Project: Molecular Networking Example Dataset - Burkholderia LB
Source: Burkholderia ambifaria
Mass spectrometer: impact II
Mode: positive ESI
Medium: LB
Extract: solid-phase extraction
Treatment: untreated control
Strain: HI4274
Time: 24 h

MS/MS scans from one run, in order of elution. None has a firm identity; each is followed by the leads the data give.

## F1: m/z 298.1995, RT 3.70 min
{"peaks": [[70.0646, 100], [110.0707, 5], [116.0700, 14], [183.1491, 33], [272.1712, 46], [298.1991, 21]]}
Small ions: 116.0700 C5H10NO2+, 110.0707 C5H8N3+, 70.0646 C4H8N+. Often a marker: 70.0646 (proline immonium); isomers are possible.

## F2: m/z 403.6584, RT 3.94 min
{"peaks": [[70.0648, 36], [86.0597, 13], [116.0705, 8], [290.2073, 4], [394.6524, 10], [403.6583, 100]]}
Small ions: 116.0705 C5H10NO2+, 86.0597 C4H8NO+, 70.0648 C4H8N+. Often a marker: 70.0648 (proline immonium); isomers are possible.

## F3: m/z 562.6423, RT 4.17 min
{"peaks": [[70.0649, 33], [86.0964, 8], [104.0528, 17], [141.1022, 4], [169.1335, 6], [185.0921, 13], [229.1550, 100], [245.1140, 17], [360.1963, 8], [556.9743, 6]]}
Small ions: 86.0964 C5H12N+, 70.0649 C4H8N+. Often a marker: 70.0649 (proline immonium); isomers are possible.

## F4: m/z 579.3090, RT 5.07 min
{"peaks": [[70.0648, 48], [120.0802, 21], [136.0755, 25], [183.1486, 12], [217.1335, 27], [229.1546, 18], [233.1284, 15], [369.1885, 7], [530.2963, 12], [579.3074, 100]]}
Small ions: 120.0802 C8H10N+, 70.0648 C4H8N+. Often a marker: 120.0802 (phenylalanine immonium), 70.0648 (proline immonium); isomers are possible.

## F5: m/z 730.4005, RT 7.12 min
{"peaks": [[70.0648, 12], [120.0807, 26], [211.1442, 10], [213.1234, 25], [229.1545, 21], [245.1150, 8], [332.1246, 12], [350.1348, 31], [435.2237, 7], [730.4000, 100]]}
Small ions: 120.0807 C8H10N+, 70.0648 C4H8N+. Often a marker: 120.0807 (phenylalanine immonium), 70.0648 (proline immonium); isomers are possible.

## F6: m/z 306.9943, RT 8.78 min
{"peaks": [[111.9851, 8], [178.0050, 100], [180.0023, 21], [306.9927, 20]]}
Tentatively O=C(O)c1csc(C(=O)c2c[nH]c3ccc(Cl)cc23)n1 or a related isomer (C13H7ClN2O3S, [M+H]+). Likely class: Indoles and derivatives. Estimated probability 0.50.
Annotated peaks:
- m/z 306.9927 C13H8ClN2O3S+ (precursor)
- m/z 178.0050 C9H5ClNO+
- m/z 111.9851 C4H2NOS+
Structure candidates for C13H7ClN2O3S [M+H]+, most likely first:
- O=C(O)c1csc(C(=O)c2c[nH]c3ccc(Cl)cc23)n1, p=0.35
- O=C(O)c1csc(C(=O)c2c[nH]c3cccc(Cl)c23)n1 (in silico), p=0.06
- O=C(O)c1csc(C(=O)c2c[nH]c3c(Cl)cccc23)n1 (in silico), p=0.04
- not listed, p=0.55

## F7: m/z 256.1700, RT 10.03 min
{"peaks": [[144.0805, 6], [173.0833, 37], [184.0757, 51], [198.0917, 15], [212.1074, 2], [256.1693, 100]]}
Formula candidates: C17H22NO+ (score 0.84, explains 100%). Top candidate: [M+H]+ of C17H21NO. Assuming C17H22NO+: fragment formulas: 198.0917 C13H12NO+, 184.0757 C12H10NO+, 144.0805 C10H10N+. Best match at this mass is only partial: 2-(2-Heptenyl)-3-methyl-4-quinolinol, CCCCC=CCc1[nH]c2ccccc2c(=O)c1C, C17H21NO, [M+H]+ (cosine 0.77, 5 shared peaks).
